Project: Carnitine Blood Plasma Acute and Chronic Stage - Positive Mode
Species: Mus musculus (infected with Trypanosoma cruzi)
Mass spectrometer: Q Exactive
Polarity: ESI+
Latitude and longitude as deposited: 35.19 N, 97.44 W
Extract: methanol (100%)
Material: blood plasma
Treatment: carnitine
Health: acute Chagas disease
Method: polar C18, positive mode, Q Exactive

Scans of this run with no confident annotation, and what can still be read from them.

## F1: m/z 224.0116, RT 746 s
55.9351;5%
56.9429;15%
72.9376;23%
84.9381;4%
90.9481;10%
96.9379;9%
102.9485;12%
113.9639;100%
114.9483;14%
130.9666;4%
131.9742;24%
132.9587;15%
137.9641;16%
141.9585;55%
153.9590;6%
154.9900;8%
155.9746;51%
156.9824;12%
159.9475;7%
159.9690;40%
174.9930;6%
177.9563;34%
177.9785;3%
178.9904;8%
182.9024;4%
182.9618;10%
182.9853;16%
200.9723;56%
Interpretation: Likely inorganic or metal-containing ion. Confidence 0.80.

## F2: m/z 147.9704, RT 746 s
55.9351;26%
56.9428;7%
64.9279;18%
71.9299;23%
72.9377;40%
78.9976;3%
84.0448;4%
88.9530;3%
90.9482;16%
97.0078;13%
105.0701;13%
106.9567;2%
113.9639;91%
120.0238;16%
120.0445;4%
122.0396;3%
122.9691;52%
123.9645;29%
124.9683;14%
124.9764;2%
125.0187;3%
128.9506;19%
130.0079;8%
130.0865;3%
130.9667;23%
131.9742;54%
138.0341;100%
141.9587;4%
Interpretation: Likely inorganic or metal-containing ion. Confidence 0.80.

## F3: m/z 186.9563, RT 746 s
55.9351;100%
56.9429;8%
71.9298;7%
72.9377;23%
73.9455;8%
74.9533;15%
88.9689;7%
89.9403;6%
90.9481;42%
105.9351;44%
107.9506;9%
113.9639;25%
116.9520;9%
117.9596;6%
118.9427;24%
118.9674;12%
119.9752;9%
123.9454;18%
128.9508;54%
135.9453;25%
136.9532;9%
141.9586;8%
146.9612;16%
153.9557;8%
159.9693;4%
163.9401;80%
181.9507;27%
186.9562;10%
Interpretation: Likely inorganic or metal-containing ion. Confidence 0.80.

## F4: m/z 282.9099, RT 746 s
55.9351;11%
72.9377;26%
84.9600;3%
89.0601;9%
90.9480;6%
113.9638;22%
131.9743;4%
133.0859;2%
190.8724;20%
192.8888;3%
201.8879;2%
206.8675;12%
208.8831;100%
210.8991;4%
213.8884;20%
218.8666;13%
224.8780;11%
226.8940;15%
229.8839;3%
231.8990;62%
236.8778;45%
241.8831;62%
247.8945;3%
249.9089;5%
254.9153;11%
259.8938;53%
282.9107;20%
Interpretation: Likely inorganic or metal-containing ion. Confidence 0.80.

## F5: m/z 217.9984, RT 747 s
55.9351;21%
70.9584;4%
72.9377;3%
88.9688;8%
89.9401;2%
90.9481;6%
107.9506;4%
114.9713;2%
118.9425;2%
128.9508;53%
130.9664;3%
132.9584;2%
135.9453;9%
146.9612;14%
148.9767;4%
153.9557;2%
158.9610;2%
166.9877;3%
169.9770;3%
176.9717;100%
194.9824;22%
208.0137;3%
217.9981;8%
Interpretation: Likely inorganic or metal-containing ion. Confidence 0.80.

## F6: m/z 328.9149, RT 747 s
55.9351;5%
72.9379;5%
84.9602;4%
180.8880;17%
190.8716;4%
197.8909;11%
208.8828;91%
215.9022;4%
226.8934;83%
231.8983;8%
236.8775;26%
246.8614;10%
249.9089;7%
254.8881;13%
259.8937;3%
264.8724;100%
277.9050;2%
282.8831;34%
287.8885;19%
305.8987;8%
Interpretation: Likely inorganic or metal-containing ion. Confidence 0.80.

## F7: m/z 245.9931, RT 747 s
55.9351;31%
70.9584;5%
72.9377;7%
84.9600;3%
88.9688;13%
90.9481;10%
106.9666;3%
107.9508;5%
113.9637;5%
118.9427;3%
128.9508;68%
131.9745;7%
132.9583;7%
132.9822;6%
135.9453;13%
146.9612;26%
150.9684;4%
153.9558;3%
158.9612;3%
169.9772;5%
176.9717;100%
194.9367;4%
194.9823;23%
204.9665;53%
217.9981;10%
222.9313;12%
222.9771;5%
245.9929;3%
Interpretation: Likely inorganic or metal-containing ion. Confidence 0.80.

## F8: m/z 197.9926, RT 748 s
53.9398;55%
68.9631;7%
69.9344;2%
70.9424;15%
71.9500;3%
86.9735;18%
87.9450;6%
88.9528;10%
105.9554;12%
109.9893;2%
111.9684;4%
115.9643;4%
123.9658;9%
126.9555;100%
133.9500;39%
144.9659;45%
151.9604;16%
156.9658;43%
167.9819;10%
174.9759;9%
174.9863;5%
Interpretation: Likely inorganic or metal-containing ion. Confidence 0.80.

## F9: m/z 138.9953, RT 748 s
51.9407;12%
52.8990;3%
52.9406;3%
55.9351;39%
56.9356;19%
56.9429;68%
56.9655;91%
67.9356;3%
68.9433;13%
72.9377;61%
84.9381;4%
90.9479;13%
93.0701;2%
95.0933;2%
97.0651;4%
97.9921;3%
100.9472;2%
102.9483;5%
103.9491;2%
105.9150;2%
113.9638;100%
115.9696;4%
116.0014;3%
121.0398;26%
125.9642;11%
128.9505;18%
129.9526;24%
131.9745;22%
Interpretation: Likely inorganic or metal-containing ion. Confidence 0.80.

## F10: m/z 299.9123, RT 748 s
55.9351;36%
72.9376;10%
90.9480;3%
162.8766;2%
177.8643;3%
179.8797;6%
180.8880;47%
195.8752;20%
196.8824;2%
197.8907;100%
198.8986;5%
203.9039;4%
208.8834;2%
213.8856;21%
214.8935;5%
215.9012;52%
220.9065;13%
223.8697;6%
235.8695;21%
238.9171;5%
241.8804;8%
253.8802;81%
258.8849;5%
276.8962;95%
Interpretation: Likely inorganic or metal-containing ion. Confidence 0.80.

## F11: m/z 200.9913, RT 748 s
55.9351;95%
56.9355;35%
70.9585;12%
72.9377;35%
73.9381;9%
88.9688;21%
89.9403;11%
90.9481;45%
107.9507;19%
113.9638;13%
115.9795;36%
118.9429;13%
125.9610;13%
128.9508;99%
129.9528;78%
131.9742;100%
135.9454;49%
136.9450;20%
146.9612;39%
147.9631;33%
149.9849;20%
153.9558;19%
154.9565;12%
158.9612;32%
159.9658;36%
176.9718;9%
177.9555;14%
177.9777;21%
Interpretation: Likely inorganic or metal-containing ion. Confidence 0.80.

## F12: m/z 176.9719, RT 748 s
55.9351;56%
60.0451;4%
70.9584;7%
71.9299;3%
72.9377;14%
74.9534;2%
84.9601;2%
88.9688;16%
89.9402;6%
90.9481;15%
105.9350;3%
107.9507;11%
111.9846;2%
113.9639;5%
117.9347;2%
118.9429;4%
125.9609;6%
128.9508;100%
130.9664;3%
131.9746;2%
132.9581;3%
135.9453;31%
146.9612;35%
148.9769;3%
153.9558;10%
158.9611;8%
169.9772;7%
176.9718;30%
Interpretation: Likely inorganic or metal-containing ion. Confidence 0.80.

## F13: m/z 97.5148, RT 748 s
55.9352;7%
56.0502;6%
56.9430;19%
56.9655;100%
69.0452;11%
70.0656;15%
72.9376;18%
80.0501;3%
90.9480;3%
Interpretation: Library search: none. No confident formula.

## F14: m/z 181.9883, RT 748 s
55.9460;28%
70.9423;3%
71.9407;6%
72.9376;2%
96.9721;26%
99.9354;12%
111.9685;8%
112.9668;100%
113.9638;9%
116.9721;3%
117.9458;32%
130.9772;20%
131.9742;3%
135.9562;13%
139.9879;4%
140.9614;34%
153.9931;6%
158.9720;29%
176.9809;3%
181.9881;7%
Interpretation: Likely inorganic or metal-containing ion. Confidence 0.80.

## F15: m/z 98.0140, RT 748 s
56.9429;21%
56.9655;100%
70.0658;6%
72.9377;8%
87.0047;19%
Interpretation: Likely inorganic or metal-containing ion. This scan alone may not settle the call. Confidence 0.76.

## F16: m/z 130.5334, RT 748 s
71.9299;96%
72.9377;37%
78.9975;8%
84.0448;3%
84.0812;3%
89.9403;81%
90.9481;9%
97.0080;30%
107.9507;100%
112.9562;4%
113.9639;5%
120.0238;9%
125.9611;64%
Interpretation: Likely inorganic or metal-containing ion. This scan alone may not settle the call. Confidence 0.78.

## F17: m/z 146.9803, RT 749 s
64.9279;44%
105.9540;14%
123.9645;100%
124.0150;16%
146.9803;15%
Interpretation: Likely inorganic or metal-containing ion. Confidence 0.80.

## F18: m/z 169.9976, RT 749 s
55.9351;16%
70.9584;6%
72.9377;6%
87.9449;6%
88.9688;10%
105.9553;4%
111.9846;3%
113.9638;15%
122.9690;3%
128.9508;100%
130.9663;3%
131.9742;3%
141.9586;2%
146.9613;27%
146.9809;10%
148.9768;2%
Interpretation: Likely inorganic or metal-containing ion. Confidence 0.80.

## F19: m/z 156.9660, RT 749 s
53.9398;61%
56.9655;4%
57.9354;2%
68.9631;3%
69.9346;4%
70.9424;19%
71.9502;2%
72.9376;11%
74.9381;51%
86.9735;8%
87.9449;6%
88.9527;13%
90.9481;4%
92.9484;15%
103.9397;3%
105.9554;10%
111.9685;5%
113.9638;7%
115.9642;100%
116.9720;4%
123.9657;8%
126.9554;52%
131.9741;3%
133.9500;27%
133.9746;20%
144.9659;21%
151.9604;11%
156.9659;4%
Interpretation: Likely inorganic or metal-containing ion. Confidence 0.80.
